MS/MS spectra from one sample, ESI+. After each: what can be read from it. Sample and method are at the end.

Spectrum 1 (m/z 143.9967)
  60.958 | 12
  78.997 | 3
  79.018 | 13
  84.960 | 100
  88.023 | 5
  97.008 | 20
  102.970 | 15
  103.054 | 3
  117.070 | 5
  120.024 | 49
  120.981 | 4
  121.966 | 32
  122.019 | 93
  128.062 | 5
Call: Likely inorganic or metal-containing ion. A better scan would help confirm this. Confidence 0.78. Observed at 245 s.

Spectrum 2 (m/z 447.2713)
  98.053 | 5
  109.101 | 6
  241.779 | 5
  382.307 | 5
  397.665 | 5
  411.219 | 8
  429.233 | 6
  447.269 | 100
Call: Best ion formula, uncertain: C24H40NaO6+. A better scan would help confirm this. Observed at 262 s.

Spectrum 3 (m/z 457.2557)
  66.094 | 3
  144.102 | 4
  159.117 | 4 C12H15+
  439.246 | 28 C25H36NaO5+
  457.255 | 100 C25H38NaO6+ (precursor)
Call: Best ion formula, uncertain: C25H38NaO6+. Confidence 0.51. Observed at 251 s.

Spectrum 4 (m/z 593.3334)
  81.070 | 6 C6H9+
  83.086 | 11 C6H11+
  124.076 | 5 C7H10NO+
  126.091 | 5 C7H12NO+
  166.086 | 30 C9H12NO2+
  180.102 | 13 C10H14NO2+
  285.161 | 5 C17H21N2O2+
  345.181 | 100 C19H25N2O4+
  346.184 | 6
  468.249 | 36 C26H34N3O5+
  469.255 | 5
  470.265 | 12 C26H36N3O5+
  471.266 | 3
  593.332 | 29 C33H45N4O6+ (precursor)
Call: [M+H]+ of C33H44N4O6; best candidate, uncertain: Urobilinogen, CCC1=C(C)C(Cc2[nH]c(Cc3[nH]c(CC4NC(=O)C(C)=C4CC)c(C)c3CCC(=O)O)c(CCC(=O)O)c2C)NC1=O. Class: Tetrapyrroles and derivatives. Confidence 0.54. Observed at 229 s.
Structure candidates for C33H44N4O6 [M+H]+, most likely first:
Urobilinogen, CCC1=C(C)C(Cc2[nH]c(Cc3[nH]c(CC4NC(=O)C(C)=C4CC)c(C)c3CCC(=O)O)c(CCC(=O)O)c2C)NC1=O (54%)
none of these (46%)

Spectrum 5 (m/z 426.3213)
  95.086 | 12 C7H11+
  107.085 | 11 C8H11+
  119.086 | 11 C9H11+
  121.101 | 13 C9H13+
  133.101 | 12 C10H13+
  135.117 | 11 C10H15+
  145.101 | 14 C11H13+
  147.117 | 19 C11H15+
  159.117 | 28 C12H15+
  161.133 | 17 C12H17+
  173.133 | 15 C13H17+
  187.148 | 12 C14H19+
  213.164 | 10 C16H21+
  319.243 | 8
  337.252 | 31 C24H33O+
  355.263 | 100 C24H35O2+
  356.267 | 15
  373.274 | 40 C24H37O3+
Call: Likely Muricholic acid, CC(CCC(=O)O)C1CCC2C3C(O)C(O)C4CC(O)CCC4(C)C3CCC12C (C24H40O5, [M+NH4]+). Class: Steroids and steroid derivatives. Confidence 0.73. Observed at 272 s.
Structure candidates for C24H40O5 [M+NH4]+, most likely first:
Muricholic acid, CC(CCC(=O)O)C1CCC2C3C(O)C(O)C4CC(O)CCC4(C)C3CCC12C (73%)
CC(CCC(=O)O)C1CCC2C3C(O)CC4CC(O)CCC4(C)C3C(O)CC12C (5%)
none of these (22%)

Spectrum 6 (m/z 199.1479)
  74.097 | 14
  91.055 | 2 C7H7+
  100.076 | 3
  105.070 | 3 C8H9+
  117.960 | 2
  119.085 | 2 C9H11+
  127.059 | 2
  129.070 | 3 C10H9+
  131.085 | 3 C10H11+
  133.100 | 1
  143.036 | 2
  143.086 | 23 C11H11+
  145.100 | 2 C11H13+
  157.102 | 25 C12H13+
  170.109 | 2
  171.116 | 10 C13H15+
  184.125 | 3 C14H16+•
  199.148 | 100 C15H19+ (precursor)
Call: Best ion formula, uncertain: C15H19+. Confidence 0.64. Observed at 272 s.

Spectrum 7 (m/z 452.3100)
  57.971 | 3
  83.060 | 3 C4H7N2+
  95.060 | 4 C5H7N2+
  95.086 | 4 C7H11+
  97.970 | 3
  110.071 | 65 C5H8N3+
  112.087 | 3 C5H10N3+
  121.101 | 4 C9H13+
  130.969 | 4
  140.071 | 16 C7H10NO2+
  147.117 | 4 C11H15+
  156.077 | 30 C6H10N3O2+
  317.196 | 3
  406.306 | 17 C23H40N3O3+
  415.884 | 4
  452.311 | 100 C24H42N3O5+ (precursor)
Call: Ion C24H42N3O5+, likely [M+H]+ of C24H41N3O5; structure open. Confidence 0.74. Observed at 242 s.
Structure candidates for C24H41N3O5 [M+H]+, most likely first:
O=C(O)CCCCCCCCCCCCCCCCC(=O)NC(Cc1cnc[nH]1)C(=O)O (in silico) (22%)
none of these (78%)

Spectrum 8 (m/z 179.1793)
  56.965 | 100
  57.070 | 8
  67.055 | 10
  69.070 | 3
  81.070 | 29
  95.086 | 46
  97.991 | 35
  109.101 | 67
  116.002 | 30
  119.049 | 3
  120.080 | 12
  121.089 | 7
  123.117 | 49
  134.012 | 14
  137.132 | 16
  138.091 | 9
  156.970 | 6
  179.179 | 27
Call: Mass differences fit C3H6 to 137.132, C4H8 to 123.117. Low-mass fragments fit 137.132 C10H17+, 123.117 C9H15+, 109.101 C8H13+, 95.086 C7H11+, 81.070 C6H9+, 67.055 C5H7+, 57.070 C4H9+. Observed at 249 s.

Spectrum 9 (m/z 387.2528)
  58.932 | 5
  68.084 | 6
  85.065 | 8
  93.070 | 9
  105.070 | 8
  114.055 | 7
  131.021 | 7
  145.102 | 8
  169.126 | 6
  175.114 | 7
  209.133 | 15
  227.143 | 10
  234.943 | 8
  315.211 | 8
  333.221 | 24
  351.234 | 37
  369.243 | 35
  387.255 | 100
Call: Mass differences fit H2O to 369.243, 3 H2O to 333.221. Low-mass fragments fit 114.055 C5H8NO2+, 105.070 C8H9+, 93.070 C7H9+, 85.065 C5H9O+. Observed at 243 s.

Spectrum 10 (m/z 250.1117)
  69.070 | 21 C5H9+
  181.790 | 5
  182.050 | 100 C6H8N5S+
  194.049 | 19 C7H8N5S+
  250.112 | 50 C11H16N5S+ (precursor)
Call: [M+H]+ of C11H15N5S; best candidate, uncertain: N-(3-methylbut-2-enyl)-2-methylsulfanyl-7H-purin-6-amine, CSc1nc(NCC=C(C)C)c2[nH]cnc2n1. Confidence 0.62. Observed at 253 s.
Structure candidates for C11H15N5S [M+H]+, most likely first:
N-(3-methylbut-2-enyl)-2-methylsulfanyl-7H-purin-6-amine, CSc1nc(NCC=C(C)C)c2[nH]cnc2n1 (62%)
none of these (38%)

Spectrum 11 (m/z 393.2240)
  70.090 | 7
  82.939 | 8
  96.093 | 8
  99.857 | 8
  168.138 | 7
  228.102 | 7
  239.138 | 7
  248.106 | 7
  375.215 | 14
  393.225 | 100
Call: Ion formula C20H34NaO6+; adduct and structure open. A better scan would help confirm this. Observed at 234 s.

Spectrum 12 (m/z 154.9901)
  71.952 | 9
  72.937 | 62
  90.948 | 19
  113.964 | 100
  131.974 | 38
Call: Likely inorganic or metal-containing ion. Confidence 0.80. Observed at 265 s.

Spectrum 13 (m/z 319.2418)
  81.070 | 5 C6H9+
  95.086 | 5 C7H11+
  107.085 | 5 C8H11+
  109.101 | 4 C8H13+
  121.101 | 5 C9H13+
  159.117 | 11 C12H15+
  173.132 | 4 C13H17+
  185.133 | 6 C14H17+
  195.117 | 5 C15H15+
  197.133 | 5 C15H17+
  209.133 | 14 C16H17+
  211.148 | 11 C16H19+
  223.148 | 16 C17H19+
  237.164 | 7 C18H21+
  249.163 | 5 C19H21+
  263.179 | 12 C20H23+
  277.195 | 5 C21H25+
  319.242 | 100 C24H31+ (precursor)
Call: Best ion formula, uncertain: C24H31+. Confidence 0.77. Observed at 271 s.

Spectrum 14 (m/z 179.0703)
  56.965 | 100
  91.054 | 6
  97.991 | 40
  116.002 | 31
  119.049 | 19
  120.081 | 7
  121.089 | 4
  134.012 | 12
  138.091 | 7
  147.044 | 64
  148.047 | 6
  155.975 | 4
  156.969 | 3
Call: Ion formula C10H11O3+; adduct and structure open. Much of the strong signal is not assigned to this ion. Observed at 231 s.

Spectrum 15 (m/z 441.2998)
  81.070 | 6 C6H9+
  97.970 | 6
  111.080 | 8 C7H11O+
  127.068 | 6
  145.029 | 12 C9H5O2+
  149.169 | 6
  173.132 | 10 C13H17+
  177.055 | 100 C10H9O3+
  178.058 | 7
  212.071 | 6
  265.155 | 15
  290.925 | 6
  336.165 | 6
Call: Ion formula C28H41O4+; adduct and structure open. A better scan would help confirm this. Confidence 0.95. Observed at 232 s.

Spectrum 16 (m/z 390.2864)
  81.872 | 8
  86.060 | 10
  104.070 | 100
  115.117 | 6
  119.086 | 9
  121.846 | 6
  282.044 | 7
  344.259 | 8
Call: Low-mass fragments fit 119.086 C9H11+, 104.070 C4H10NO2+, 86.060 C4H8NO+. Observed at 232 s.

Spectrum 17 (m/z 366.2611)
  81.070 | 6 C6H9+
  132.082 | 6 C9H10N+
  226.035 | 6
  366.263 | 100 C19H37NNaO4+ (precursor)
Call: Best ion formula, uncertain: C19H37NNaO4+. A better scan would help confirm this. Confidence 0.82. Observed at 234 s.

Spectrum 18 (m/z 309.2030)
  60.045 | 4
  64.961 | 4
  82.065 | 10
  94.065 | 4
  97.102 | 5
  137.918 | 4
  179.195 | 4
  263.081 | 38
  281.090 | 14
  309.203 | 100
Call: Low-mass fragments fit 97.102 C7H13+, 94.065 C6H8N+, 82.065 C5H8N+, 60.045 C2H6NO+. Observed at 233 s.

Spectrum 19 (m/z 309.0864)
  263.081 | 100 C16H11N2O2+
  264.084 | 3
  281.091 | 40 C16H13N2O3+
  309.086 | 77 C17H13N2O4+ (precursor)
Call: Likely Flazin, O=C(O)c1cc2c([nH]c3ccccc32)c(-c2ccc(CO)o2)n1 (C17H12N2O4, [M+H]+). Confidence 0.75. Observed at 229 s.
Structure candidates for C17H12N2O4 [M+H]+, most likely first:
Flazin, O=C(O)c1cc2c([nH]c3ccccc32)c(-c2ccc(CO)o2)n1 (75%)
none of these (25%)

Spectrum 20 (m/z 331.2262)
  83.873 | 6
  93.070 | 9 C7H9+
  95.085 | 13 C7H11+
  105.070 | 6 C8H9+
  107.085 | 9 C8H11+
  109.102 | 6 C8H13+
  121.101 | 9 C9H13+
  131.086 | 7 C10H11+
  161.132 | 9 C12H17+
  295.206 | 11 C21H27O+
  313.215 | 9
  331.227 | 100 C21H31O3+ (precursor)
Call: Ion formula C21H31O3+; adduct and structure open. Class: Steroids and steroid derivatives. Confidence 1.00. Observed at 268 s.
Structure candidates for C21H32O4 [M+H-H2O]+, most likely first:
Alfadolone, CC12CC(=O)C3C(CCC4CC(O)CCC43C)C1CCC2C(=O)CO (30%)
none of these (70%)

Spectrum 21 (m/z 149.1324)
  69.070 | 5 C5H9+
  79.054 | 19 C6H7+
  81.070 | 23 C6H9+
  91.054 | 5 C7H7+
  93.070 | 78 C7H9+
  103.054 | 5
  105.070 | 4 C8H9+
  107.049 | 4
  107.086 | 51 C8H11+
  121.028 | 7
  121.065 | 91
  121.101 | 41 C9H13+
  122.068 | 4
  131.085 | 4
  149.133 | 100 C11H17+ (precursor)
Call: Ion formula C11H17+; adduct and structure open. Confidence 1.00. Observed at 266 s.

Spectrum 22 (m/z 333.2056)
  81.070 | 44 C6H9+
  93.070 | 43 C7H9+
  105.070 | 53 C8H9+
  107.085 | 68 C8H11+
  109.101 | 35 C8H13+
  119.085 | 33 C9H11+
  121.101 | 55 C9H13+
  133.101 | 42 C10H13+
  135.116 | 44 C10H15+
  145.101 | 53 C11H13+
  147.116 | 52 C11H15+
  149.133 | 48 C11H17+
  159.117 | 48 C12H15+
  297.185 | 45 C20H25O2+
  297.221 | 68
  315.195 | 74 C20H27O3+
  315.232 | 100
  333.206 | 68 C20H29O4+ (precursor)
Call: Best ion formula, uncertain: C20H29O4+. Confidence 0.76. Observed at 237 s.

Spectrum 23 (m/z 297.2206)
  81.070 | 10 C6H9+
  93.070 | 6 C7H9+
  95.086 | 17 C7H11+
  109.101 | 10 C8H13+
  121.101 | 5 C9H13+
  133.101 | 5 C10H13+
  135.117 | 5 C10H15+
  147.116 | 6 C11H15+
  159.117 | 11 C12H15+
  173.095 | 6 C12H13O+
  173.133 | 5 C13H17+
  185.133 | 5 C14H17+
  187.148 | 6 C14H19+
  197.132 | 5 C15H17+
  232.928 | 22
  250.940 | 6
  279.209 | 18
  297.220 | 100 C21H29O+ (precursor)
Call: Ion formula C21H29O+; adduct and structure open. Class: Steroids and steroid derivatives. Confidence 0.92. Observed at 261 s.
Structure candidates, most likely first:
CC(=O)C1CCC2C3C=C=C4CC(O)CCC4(C)C3CCC12C as [M+H-H2O]+ (8%)
CC(=O)C1CCC2C3C=CC4=CC=CCC4(C)C3CCC12C as [M+H]+ (4%)
none of these (88%)

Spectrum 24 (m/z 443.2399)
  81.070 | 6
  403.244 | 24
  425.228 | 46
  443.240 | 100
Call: Ion C24H36NaO6+, likely [M+Na]+ of C24H36O6; structure open. Observed at 238 s.

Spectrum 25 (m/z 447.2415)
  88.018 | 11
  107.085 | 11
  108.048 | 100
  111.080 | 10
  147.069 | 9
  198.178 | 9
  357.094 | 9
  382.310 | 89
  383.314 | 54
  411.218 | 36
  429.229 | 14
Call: Low-mass fragments fit 111.080 C7H11O+, 107.085 C8H11+. Observed at 263 s.

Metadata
Organism or sample type: Rattus
MS platform: Q Exactive
Preparation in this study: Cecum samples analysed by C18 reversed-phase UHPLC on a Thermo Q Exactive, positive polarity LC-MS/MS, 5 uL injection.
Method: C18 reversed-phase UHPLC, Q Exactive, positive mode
Material: cecum
Study: SEED - Rat Cecum
